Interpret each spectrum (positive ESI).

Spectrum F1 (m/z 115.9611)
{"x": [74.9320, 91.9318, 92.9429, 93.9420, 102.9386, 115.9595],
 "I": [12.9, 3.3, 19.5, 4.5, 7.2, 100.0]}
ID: Reads as inorganic or metal-containing ion. A better scan would help confirm this. (p = 0.78). Observed at 397 s.

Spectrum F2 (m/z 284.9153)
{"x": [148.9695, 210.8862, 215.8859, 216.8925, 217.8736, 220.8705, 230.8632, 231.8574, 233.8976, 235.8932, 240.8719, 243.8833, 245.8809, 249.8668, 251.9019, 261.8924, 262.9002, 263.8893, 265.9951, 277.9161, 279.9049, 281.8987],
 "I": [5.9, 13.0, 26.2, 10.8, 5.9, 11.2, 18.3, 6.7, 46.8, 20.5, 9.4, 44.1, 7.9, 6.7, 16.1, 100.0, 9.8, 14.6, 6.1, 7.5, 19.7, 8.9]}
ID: Reads as inorganic or metal-containing ion. A better scan would help confirm this. (p = 0.77). Observed at 399 s.

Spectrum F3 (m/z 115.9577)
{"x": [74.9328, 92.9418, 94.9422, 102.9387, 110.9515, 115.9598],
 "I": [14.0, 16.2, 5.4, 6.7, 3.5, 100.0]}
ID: Reads as inorganic or metal-containing ion. (p = 0.80). Observed at 403 s.

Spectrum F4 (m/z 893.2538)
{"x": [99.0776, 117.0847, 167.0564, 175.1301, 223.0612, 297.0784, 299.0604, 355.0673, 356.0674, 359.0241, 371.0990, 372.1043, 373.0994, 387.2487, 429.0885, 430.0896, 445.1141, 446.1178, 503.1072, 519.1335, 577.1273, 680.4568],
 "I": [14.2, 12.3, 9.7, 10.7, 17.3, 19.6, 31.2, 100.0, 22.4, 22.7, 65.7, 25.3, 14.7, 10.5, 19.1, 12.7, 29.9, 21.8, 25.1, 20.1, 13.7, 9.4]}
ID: Reads as siloxane background ion. A better scan would help confirm this. (p = 0.93). Observed at 409 s.

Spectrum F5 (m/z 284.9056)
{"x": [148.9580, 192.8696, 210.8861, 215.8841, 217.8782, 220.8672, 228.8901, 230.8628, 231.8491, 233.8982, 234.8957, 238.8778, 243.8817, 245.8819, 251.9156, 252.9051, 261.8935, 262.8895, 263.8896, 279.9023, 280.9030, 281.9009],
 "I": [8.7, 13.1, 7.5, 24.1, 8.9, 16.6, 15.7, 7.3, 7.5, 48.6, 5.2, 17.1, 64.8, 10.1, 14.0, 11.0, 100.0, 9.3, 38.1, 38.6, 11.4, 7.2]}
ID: Reads as inorganic or metal-containing ion. (p = 0.80). Observed at 416 s.

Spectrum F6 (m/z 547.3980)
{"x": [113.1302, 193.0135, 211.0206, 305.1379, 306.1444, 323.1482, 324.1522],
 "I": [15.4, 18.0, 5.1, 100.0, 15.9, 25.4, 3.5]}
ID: Tentatively Tris(2-ethylhexyl)trimellitate, CCCCC(CC)COC(=O)c1ccc(C(=O)OCC(CC)CCCC)c(C(=O)OCC(CC)CCCC)c1 or a related isomer (C33H54O6, [M+H]+). Class: Benzene and substituted derivatives. (p = 0.50). Observed at 430 s.
Assigned peaks: 113.1302: C8H17+; 193.0135: C9H5O5+; 211.0206: C9H7O6+; 305.1379: C17H21O5+; 323.1482: C17H23O6+
Ranked candidates for C33H54O6 [M+H]+: Tris(2-ethylhexyl)trimellitate, CCCCC(CC)COC(=O)c1ccc(C(=O)OCC(CC)CCCC)c(C(=O)OCC(CC)CCCC)c1 (50%); trioctyl benzene-1,2,4-tricarboxylate, CCCCCCCCOC(=O)c1ccc(C(=O)OCCCCCCCC)c(C(=O)OCCCCCCCC)c1 (14%); tris(6-methylheptyl) benzene-1,2,4-tricarboxylate, CC(C)CCCCCOC(=O)c1ccc(C(=O)OCCCCCC(C)C)c(C(=O)OCCCCCC(C)C)c1 (9%); trioctan-2-yl benzene-1,2,4-tricarboxylate, CCCCCCC(C)OC(=O)c1ccc(C(=O)OC(C)CCCCCC)c(C(=O)OC(C)CCCCCC)c1 (4%); not listed (23%)

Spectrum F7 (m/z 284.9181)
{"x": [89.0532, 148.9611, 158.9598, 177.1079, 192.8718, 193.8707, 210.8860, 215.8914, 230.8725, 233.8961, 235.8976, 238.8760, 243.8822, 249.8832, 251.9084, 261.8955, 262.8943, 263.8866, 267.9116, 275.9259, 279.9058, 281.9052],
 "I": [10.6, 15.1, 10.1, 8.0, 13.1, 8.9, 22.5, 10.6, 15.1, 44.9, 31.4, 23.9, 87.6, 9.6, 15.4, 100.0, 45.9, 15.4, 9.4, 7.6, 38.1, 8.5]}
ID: Reads as inorganic or metal-containing ion. (p = 0.80). Observed at 431 s.

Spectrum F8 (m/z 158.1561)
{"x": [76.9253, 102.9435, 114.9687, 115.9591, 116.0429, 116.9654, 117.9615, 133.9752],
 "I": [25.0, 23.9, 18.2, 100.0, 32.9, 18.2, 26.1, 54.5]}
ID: Reads as inorganic or metal-containing ion. (p = 0.80). Observed at 431 s.

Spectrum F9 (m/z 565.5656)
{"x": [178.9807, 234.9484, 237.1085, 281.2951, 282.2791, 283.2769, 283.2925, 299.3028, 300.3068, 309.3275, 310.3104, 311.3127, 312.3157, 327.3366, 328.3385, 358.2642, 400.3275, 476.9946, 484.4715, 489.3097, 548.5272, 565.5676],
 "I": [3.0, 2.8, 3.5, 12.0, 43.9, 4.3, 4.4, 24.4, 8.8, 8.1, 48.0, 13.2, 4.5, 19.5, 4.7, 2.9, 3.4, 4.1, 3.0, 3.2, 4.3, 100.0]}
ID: Tentatively N-[2-(hexadecanoylamino)ethyl]octadecanamide, CCCCCCCCCCCCCCCCCC(=O)NCCNC(=O)CCCCCCCCCCCCCCC or a related isomer (C36H72N2O2, [M+H]+). (p = 0.70). Observed at 438 s.
Assigned peaks: 281.2951: C18H37N2+; 282.2791: C18H36NO+; 299.3028: C18H39N2O+; 309.3275: C20H41N2+; 310.3104: C20H40NO+; 327.3366: C20H43N2O+; 565.5676: C36H73N2O2+ precursor
Ranked candidates for C36H72N2O2 [M+H]+: N-[2-(hexadecanoylamino)ethyl]octadecanamide, CCCCCCCCCCCCCCCCCC(=O)NCCNC(=O)CCCCCCCCCCCCCCC (70%); not listed (30%)

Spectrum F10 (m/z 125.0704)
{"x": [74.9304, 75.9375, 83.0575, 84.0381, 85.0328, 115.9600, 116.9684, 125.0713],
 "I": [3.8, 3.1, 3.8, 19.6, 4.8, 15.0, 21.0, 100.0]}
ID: Ion formula probably C6H9N2O+. A better scan would help confirm this. Observed at 447 s.

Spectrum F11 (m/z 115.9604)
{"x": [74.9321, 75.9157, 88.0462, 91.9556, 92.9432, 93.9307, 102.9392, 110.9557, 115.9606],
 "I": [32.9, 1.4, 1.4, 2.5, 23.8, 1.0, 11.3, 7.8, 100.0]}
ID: Reads as inorganic or metal-containing ion. (p = 0.80). Observed at 448 s.

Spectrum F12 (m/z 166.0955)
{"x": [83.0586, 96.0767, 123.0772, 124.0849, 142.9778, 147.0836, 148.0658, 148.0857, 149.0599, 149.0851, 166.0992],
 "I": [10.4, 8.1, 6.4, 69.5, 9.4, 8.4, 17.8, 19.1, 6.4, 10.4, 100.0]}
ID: Precursor loses H2O to 148.0857, C2H2O to 124.0849. Observed at 449 s.

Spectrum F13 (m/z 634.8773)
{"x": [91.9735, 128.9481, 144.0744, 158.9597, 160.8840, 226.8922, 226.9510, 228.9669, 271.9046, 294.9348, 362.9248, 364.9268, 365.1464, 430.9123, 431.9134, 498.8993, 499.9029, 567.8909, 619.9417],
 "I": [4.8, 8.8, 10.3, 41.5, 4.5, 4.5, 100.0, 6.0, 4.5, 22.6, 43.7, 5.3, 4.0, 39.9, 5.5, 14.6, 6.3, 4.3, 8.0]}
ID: Reads as inorganic or metal-containing ion. (p = 0.80). Observed at 449 s.

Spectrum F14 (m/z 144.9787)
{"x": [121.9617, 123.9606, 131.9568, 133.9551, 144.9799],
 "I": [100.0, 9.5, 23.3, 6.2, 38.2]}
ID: Reads as inorganic or metal-containing ion. (p = 0.80). Observed at 450 s.

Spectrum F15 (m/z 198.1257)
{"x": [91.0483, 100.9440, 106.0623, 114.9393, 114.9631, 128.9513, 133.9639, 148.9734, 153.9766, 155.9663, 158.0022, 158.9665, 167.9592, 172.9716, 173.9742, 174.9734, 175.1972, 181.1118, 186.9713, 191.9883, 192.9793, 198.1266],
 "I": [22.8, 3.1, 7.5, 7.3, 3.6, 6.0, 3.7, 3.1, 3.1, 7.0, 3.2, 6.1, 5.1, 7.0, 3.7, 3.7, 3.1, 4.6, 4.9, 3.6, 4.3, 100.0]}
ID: Ion formula C14H16N+; adduct and structure open. A better scan would help confirm this. Observed at 451 s.

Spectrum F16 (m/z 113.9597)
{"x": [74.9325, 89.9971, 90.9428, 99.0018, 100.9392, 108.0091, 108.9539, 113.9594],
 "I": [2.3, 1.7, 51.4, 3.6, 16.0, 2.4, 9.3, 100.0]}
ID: Reads as inorganic or metal-containing ion. (p = 0.80). Observed at 452 s.

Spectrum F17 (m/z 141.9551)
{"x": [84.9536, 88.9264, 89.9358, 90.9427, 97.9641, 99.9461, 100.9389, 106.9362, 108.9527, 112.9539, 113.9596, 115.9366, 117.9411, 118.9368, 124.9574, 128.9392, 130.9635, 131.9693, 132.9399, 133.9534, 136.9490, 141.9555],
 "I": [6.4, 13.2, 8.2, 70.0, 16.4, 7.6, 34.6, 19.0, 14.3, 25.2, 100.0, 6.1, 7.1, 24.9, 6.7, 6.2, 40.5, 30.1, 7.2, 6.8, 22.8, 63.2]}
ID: Reads as inorganic or metal-containing ion. (p = 0.80). Observed at 453 s.

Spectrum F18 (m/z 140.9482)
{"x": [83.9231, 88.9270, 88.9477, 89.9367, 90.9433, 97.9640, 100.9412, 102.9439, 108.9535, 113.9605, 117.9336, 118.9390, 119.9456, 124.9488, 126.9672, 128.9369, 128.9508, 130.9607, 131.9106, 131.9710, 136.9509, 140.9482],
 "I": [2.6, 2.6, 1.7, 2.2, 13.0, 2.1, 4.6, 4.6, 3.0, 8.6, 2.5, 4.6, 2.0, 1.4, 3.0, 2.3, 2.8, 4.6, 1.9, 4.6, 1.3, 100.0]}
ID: Reads as inorganic or metal-containing ion. (p = 0.80). Observed at 457 s.

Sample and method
Mass spectrometer: maXis
Study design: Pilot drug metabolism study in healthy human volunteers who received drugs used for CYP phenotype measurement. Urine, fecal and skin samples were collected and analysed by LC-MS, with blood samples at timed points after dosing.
Run type: blank
Data set: DrugMetabolism
Tags: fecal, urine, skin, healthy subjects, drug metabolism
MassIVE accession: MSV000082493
